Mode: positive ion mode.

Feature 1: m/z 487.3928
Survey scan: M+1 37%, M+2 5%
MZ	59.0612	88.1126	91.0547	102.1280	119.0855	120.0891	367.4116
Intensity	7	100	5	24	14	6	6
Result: Fragments with one fitting formula: 119.0855 C9H11+, 102.1280 C6H16N+, 88.1126 C5H14N+, 59.0612 C2H7N2+. Ranked ion formulas (unconfirmed): C27H55N2O3S+, score 0.38. Retention time: 1037 s. CE 40.

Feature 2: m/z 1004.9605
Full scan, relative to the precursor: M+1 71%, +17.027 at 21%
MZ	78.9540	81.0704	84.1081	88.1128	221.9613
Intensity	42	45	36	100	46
ann	-	C6H9+	-	-	-
Result: Tentative composition C64H126NO6+. A better scan would help confirm this. Retention time: 1041 s. CE 40.

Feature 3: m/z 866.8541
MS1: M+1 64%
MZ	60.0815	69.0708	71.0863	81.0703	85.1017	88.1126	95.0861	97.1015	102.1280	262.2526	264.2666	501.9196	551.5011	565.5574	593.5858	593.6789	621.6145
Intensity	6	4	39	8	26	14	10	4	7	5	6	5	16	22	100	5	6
ann	-	C5H9+	C5H11+	C6H9+	C6H13+	-	C7H11+	C7H13+	-	C18H32N+	-	-	-	C37H73O3+	C39H77O3+	-	-
Result: Tentative composition C55H112NO5+. Retention time: 1036 s. CE 40.

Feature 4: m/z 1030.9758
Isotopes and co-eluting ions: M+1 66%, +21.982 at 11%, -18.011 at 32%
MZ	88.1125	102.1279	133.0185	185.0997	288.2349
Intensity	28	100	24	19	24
ann	-	-	-	-	C19H30NO+
Result: Tentative composition C66H128NO6+. A better scan would help confirm this. Retention time: 1038 s. CE 40.

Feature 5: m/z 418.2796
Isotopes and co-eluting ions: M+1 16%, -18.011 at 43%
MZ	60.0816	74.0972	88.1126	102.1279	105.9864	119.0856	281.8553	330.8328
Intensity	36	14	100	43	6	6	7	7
ann	C3H10N+	C4H12N+	C5H14N+	C6H16N+	-	C9H11+	-	-
Result: Tentative composition C21H40NO7+. Retention time: 1031 s. CE 40.

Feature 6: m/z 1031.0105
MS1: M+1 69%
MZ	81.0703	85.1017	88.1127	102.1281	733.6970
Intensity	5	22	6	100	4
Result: Fragments with one fitting formula: 102.1281 C6H16N+, 88.1127 C5H14N+, 85.1017 C6H13+, 81.0703 C6H9+. Retention time: 1047 s. CE 40.

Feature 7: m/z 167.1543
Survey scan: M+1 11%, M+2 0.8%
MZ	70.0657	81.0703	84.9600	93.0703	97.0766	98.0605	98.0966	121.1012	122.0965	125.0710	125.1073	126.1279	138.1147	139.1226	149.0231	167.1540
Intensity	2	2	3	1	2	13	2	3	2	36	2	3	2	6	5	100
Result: Tentative composition C10H19N2+. Retention time: 1046 s. CE 40.

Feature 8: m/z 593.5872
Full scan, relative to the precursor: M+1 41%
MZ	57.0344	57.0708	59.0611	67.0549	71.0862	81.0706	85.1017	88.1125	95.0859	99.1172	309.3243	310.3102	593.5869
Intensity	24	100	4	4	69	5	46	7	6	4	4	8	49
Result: Ranked ion formulas (unconfirmed): C39H77O3+, score 0.89. The first would be C39H76O3 as [M+H]+. Under C39H77O3+: fragment formulas: 99.1172 C7H15+, 95.0859 C7H11+, 85.1017 C6H13+, 81.0706 C6H9+, 71.0862 C5H11+, 67.0549 C5H7+, 57.0708 C4H9+, 57.0344 C3H5O+. Retention time: 1035 s. CE 40.

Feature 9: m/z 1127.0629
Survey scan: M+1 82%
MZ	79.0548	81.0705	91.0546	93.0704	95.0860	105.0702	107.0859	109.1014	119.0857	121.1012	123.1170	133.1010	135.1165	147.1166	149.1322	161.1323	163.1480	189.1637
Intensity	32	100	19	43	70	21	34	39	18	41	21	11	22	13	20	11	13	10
ann	C6H7+	C6H9+	C7H7+	C7H9+	C7H11+	C8H9+	C8H11+	C8H13+	C9H11+	C9H13+	C9H15+	C10H13+	C10H15+	C11H15+	C11H17+	C12H17+	C12H19+	C14H21+
Result: Tentative composition C80H136NO+. Retention time: 1033 s. CE 40.
Candidates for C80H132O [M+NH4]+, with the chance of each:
Dolichol-16, CC(C)=CCCC(C)=CCCC(C)=CCCC(C)=CCCC(C)=CCCC(C)=CCCC(C)=CCCC(C)=CCCC(C)=CCCC(C)=CCCC(C)=CCCC(C)=CCCC(C)=CCCC(C)=CCCC(C)=CCCC(C)CCO (0.29)
not listed (0.71)

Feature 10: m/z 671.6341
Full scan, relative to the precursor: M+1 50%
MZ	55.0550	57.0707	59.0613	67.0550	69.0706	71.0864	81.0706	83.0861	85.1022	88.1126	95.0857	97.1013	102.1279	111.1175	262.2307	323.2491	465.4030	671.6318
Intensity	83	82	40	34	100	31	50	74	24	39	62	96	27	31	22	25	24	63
ann	C4H7+	C4H9+	-	C5H7+	C5H9+	C5H11+	C6H9+	C6H11+	C6H13+	-	C7H11+	C7H13+	-	C8H15+	C18H30O+•	-	-	precursor
Result: Tentative composition C45H83O3+. Another ion of the same compound would help confirm this. Retention time: 1035 s. CE 40.

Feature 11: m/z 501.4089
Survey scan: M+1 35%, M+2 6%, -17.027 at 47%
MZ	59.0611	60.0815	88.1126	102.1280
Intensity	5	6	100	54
ann	C2H7N2+	C3H10N+	C5H14N+	C6H16N+
Result: Tentative composition C24H57N2O8+. Another ion of the same compound would help confirm this. Retention time: 1039 s. CE 40.

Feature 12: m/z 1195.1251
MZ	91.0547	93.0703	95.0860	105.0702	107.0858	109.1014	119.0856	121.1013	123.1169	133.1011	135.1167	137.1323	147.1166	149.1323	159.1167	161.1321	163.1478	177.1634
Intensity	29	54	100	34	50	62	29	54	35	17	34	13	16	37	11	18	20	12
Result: Fragments with one fitting formula: 163.1478 C12H19+, 161.1321 C12H17+, 159.1167 C12H15+, 149.1323 C11H17+, 147.1166 C11H15+, 137.1323 C10H17+, 135.1167 C10H15+, 133.1011 C10H13+, 123.1169 C9H15+, 121.1013 C9H13+, 119.0856 C9H11+, 109.1014 C8H13+, 107.0858 C8H11+, 105.0702 C8H9+, 95.0860 C7H11+, 93.0703 C7H9+, 91.0547 C7H7+. Commonly read as 91.0547 (benzyl or tropylium), though other structures fit. Retention time: 1048 s. CE 40.

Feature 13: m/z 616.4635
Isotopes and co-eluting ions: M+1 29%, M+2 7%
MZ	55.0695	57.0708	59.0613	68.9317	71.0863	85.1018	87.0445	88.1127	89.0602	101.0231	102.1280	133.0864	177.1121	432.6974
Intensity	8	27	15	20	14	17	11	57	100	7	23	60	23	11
ann	-	C4H9+	-	-	C5H11+	C6H13+	C4H7O2+	-	C4H9O2+	C4H5O3+	-	C6H13O3+	C8H17O4+	-
Result: Tentative composition C30H66NO11+. Retention time: 1031 s. CE 40.

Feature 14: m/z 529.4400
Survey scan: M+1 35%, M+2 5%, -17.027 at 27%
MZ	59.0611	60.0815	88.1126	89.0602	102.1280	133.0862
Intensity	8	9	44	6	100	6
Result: Fragments with one fitting formula: 102.1280 C6H16N+, 89.0602 C4H9O2+, 88.1126 C5H14N+, 60.0815 C3H10N+, 59.0611 C2H7N2+. Ranked ion formulas (unconfirmed): C30H61N2O3S+, score 0.32. Retention time: 1049 s. CE 40.

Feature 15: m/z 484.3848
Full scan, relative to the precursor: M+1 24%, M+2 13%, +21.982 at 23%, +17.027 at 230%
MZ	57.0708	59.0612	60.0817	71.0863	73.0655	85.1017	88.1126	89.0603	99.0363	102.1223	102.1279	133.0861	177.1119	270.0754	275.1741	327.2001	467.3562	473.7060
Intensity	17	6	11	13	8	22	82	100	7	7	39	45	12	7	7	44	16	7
ann	C4H9+	-	-	C5H11+	C4H9O+	C6H13+	-	C4H9O2+	-	-	-	C6H13O3+	C8H17O4+	-	-	-	-	-
Result: Tentative composition C24H54NO8+. Likely class: Organooxygen compounds. Retention time: 1053 s. CE 40.

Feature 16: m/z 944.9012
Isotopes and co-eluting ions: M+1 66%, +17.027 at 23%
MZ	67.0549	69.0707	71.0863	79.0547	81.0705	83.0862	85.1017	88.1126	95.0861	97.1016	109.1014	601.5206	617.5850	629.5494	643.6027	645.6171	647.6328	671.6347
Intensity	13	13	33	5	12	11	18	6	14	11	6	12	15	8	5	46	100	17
ann	C5H7+	C5H9+	C5H11+	C6H7+	C6H9+	C6H11+	C6H13+	-	C7H11+	C7H13+	C8H13+	-	C41H77O3+	-	C43H79O3+	C43H81O3+	C43H83O3+	C45H83O3+
Result: Tentative composition C61H118NO5+. Retention time: 1036 s. CE 40.

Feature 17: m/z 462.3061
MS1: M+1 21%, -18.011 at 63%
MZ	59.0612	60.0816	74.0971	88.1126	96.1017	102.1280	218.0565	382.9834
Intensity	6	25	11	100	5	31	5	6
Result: Fragments with one fitting formula: 102.1280 C6H16N+, 88.1126 C5H14N+, 74.0971 C4H12N+, 60.0816 C3H10N+, 59.0612 C2H7N2+. Retention time: 1049 s. CE 40.

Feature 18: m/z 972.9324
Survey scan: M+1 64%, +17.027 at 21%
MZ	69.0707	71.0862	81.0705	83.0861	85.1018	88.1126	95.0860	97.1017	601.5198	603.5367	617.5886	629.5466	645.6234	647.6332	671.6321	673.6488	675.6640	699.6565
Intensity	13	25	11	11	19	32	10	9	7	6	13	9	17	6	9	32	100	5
ann	C5H9+	C5H11+	C6H9+	C6H11+	C6H13+	C5H14N+	C7H11+	C7H13+	-	C39H71O4+	C41H77O3+	-	C43H81O3+	C43H83O3+	C45H83O3+	C45H85O3+	C45H87O3+	-
Result: Tentative composition C63H122NO5+. Another ion of the same compound would help confirm this. Retention time: 1048 s. CE 40.

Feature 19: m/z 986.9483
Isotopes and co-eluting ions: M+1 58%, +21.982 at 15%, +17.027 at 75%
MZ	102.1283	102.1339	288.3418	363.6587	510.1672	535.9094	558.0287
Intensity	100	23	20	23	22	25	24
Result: Tentative composition C64H124NO5+. Another ion of the same compound would help confirm this. Retention time: 1038 s. CE 40.

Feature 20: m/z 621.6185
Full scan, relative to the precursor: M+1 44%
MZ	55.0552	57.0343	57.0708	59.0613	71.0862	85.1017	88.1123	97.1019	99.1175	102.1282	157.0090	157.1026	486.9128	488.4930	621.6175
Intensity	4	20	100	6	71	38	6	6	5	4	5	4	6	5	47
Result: Ranked ion formulas (unconfirmed): C41H81O3+, score 0.90. The first would be C41H80O3 as [M+H]+. Under C41H81O3+: assigned ions: 99.1175 C7H15+, 97.1019 C7H13+, 85.1017 C6H13+, 71.0862 C5H11+, 57.0708 C4H9+, 57.0343 C3H5O+, 55.0552 C4H7+. Retention time: 1048 s. CE 40.

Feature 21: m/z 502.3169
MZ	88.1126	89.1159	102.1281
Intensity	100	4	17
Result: Fragments with one fitting formula: 102.1281 C6H16N+, 88.1126 C5H14N+. Ranked ion formulas (unconfirmed): C29H44NO6+, score 0.42. The spectrum may be mixed. Retention time: 1038 s. CE 40.

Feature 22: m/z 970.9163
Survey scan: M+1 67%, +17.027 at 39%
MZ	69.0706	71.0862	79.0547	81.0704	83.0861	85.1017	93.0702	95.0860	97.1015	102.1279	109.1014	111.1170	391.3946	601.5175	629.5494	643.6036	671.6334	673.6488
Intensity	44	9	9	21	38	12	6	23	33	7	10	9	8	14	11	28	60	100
ann	C5H9+	C5H11+	C6H7+	C6H9+	C6H11+	C6H13+	C7H9+	C7H11+	C7H13+	-	C8H13+	C8H15+	C27H51O+	C39H69O4+	C41H73O4+	C43H79O3+	C45H83O3+	C45H85O3+
Result: Tentative composition C63H120NO5+. Retention time: 1032 s. CE 40.

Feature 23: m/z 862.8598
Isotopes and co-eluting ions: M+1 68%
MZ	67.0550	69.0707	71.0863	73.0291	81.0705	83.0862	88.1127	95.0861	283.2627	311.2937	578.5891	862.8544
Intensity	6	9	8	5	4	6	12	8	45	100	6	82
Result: Fragments with one fitting formula: 95.0861 C7H11+, 88.1127 C5H14N+, 83.0862 C6H11+, 73.0291 C3H5O2+, 71.0863 C5H11+, 69.0707 C5H9+, 67.0550 C5H7+. Retention time: 1041 s. CE 40.

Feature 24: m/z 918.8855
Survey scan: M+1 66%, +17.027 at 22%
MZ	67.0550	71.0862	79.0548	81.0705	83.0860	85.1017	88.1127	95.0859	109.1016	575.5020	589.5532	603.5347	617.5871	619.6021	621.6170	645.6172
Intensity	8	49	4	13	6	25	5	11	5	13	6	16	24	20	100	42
ann	C5H7+	C5H11+	C6H7+	C6H9+	C6H11+	C6H13+	-	C7H11+	C8H13+	-	-	-	C41H77O3+	C41H79O3+	C41H81O3+	C43H81O3+
Result: C59H116NO5+; most likely C59H112O5 as [M+NH4]+. No structure assigned. Likely class: Glycerolipids. Retention time: 1036 s. CE 40.

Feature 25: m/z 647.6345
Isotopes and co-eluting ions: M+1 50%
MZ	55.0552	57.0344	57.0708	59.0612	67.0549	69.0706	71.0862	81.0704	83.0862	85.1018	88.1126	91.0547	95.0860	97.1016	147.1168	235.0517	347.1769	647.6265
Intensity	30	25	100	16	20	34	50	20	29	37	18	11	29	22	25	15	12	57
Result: Fragments with one fitting formula: 147.1168 C11H15+, 97.1016 C7H13+, 95.0860 C7H11+, 91.0547 C7H7+, 88.1126 C5H14N+, 85.1018 C6H13+, 83.0862 C6H11+, 81.0704 C6H9+, 71.0862 C5H11+, 69.0706 C5H9+, 67.0549 C5H7+, 59.0612 C2H7N2+, 57.0708 C4H9+, 57.0344 C3H5O+, 55.0552 C4H7+. Retention time: 1035 s. CE 40.

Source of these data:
Sample origin: Mus musculus
Acquired on: Thermo Q Exactive Plus Orbitrap
Method: positive ion mode, reversed phase C18
Genotype: Fgf21 floxed control (wild type)
Time: 3 days post-surgery
Treatment: sham surgery (control)
Material: heart
Run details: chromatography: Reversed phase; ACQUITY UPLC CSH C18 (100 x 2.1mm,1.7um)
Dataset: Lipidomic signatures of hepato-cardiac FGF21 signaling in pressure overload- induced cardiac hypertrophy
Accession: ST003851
